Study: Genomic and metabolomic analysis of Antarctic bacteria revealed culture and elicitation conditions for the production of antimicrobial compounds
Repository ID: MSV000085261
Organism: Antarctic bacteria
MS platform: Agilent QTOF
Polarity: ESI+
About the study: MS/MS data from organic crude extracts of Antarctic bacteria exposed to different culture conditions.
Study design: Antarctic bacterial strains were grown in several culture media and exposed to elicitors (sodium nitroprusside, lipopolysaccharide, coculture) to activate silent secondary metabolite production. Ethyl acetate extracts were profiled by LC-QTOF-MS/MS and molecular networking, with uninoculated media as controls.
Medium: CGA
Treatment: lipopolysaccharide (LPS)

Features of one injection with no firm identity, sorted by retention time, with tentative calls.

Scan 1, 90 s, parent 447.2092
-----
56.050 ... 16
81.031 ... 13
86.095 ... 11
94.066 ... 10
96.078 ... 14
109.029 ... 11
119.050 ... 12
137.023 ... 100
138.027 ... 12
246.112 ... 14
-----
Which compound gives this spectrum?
Low-mass fragments fit 94.066 C6H8N+, 86.095 C5H12N+, 56.050 C3H6N+.

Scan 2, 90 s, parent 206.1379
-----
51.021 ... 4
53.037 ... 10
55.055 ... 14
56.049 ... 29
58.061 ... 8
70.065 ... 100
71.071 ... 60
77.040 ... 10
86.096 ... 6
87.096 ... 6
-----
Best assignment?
Low-mass fragments fit 86.096 C5H12N+, 70.065 C4H8N+, 56.049 C3H6N+, 55.055 C4H7+. Possible markers: 70.065 (proline immonium).

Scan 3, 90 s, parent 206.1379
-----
55.042 ... 10
55.053 ... 71 (C4H7+ (loss of C5H13NO4))
56.049 ... 63 (C3H6N+ (loss of C6H14O4))
59.050 ... 3
70.064 ... 100 (C4H8N+ (loss of C5H12O4))
71.072 ... 79
77.036 ... 5
86.096 ... 4
-----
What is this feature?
Best ion formula, uncertain: C9H20NO4+. (p = 0.57)

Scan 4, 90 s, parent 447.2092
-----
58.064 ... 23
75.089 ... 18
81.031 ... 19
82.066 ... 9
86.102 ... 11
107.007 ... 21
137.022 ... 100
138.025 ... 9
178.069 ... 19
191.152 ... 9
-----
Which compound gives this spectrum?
Low-mass fragments fit 82.066 C5H8N+, 58.064 C3H8N+.

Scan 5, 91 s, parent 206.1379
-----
55.054 ... 45 (C4H7+ (loss of C5H13NO4))
56.049 ... 78 (C3H6N+ (loss of C6H14O4))
70.066 ... 100 (C4H8N+ (loss of C5H12O4))
71.072 ... 78
89.043 ... 9
111.016 ... 11
-----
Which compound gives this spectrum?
Best ion formula, uncertain: C9H20NO4+. (p = 0.57)

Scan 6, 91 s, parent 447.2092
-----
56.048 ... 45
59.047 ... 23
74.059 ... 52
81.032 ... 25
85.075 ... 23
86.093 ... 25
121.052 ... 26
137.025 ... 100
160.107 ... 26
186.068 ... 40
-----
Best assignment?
Low-mass fragments fit 85.075 C4H9N2+, 74.059 C3H8NO+, 59.047 C3H7O+, 56.048 C3H6N+.

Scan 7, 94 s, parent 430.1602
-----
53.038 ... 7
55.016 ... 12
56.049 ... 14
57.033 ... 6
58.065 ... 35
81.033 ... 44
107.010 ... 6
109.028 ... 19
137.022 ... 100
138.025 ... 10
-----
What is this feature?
Ranked ion formulas (unconfirmed): C21H24N3O7+ (score 0.23, explains 91%); C22H28N3O2S2+ (score 0.13, explains 91%). Low-mass fragments fit 58.065 C3H8N+, 57.033 C3H5O+, 56.049 C3H6N+, 55.016 C3H3O+.

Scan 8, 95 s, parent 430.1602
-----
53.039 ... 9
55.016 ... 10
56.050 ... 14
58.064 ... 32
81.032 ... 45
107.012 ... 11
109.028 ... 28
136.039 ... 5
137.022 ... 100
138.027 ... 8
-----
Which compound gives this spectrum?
Low-mass fragments fit 58.064 C3H8N+, 56.050 C3H6N+, 53.039 C4H5+.

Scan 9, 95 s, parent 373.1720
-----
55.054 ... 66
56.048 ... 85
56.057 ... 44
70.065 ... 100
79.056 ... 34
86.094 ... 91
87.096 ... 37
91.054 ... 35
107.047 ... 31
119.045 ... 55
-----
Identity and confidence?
Low-mass fragments fit 70.065 C4H8N+, 56.048 C3H6N+, 55.054 C4H7+. Possible markers: 70.065 (proline immonium).

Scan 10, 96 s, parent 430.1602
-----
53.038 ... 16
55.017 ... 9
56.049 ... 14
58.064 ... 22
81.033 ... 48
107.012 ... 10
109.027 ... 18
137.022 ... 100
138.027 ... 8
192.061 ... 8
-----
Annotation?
Ranked ion formulas (unconfirmed): C21H24N3O7+ (score 0.27, explains 97%); C22H28N3O2S2+ (score 0.14, explains 97%). Low-mass fragments fit 58.064 C3H8N+, 56.049 C3H6N+, 55.017 C3H3O+.

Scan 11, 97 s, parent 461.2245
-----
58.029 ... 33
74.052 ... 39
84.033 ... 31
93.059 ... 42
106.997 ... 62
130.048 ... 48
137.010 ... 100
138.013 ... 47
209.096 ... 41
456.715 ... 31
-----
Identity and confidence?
Low-mass fragments fit 58.029 C2H4NO+.

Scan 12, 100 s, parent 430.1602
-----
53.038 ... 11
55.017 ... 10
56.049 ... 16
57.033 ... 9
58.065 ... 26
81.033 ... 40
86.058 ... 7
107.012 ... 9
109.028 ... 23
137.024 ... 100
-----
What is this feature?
Low-mass fragments fit 86.058 C4H8NO+, 58.065 C3H8N+, 57.033 C3H5O+, 56.049 C3H6N+, 55.017 C3H3O+.

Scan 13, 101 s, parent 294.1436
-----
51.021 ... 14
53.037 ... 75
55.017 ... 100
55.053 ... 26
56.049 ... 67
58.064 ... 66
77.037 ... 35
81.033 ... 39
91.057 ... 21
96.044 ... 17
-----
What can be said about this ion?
Ranked ion formulas (unconfirmed): C14H20N3O4+ (score 0.40, explains 82%). Low-mass fragments fit 58.064 C3H8N+, 56.049 C3H6N+, 55.053 C4H7+, 55.017 C3H3O+.

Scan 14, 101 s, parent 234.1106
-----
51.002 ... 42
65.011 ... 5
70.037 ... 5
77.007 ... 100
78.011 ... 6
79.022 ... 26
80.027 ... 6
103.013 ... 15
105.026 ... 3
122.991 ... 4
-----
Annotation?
Best ion formula, uncertain: C13H16NO3+. This scan alone may not settle the call. Some main peaks are unassigned, so the spectrum may be mixed.

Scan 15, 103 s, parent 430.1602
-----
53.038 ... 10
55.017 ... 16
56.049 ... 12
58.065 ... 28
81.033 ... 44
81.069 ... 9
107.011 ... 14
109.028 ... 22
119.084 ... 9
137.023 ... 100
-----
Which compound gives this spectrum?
Ranked ion formulas (unconfirmed): C21H24N3O7+ (score 0.21, explains 90%). Low-mass fragments fit 58.065 C3H8N+, 56.049 C3H6N+, 55.017 C3H3O+.
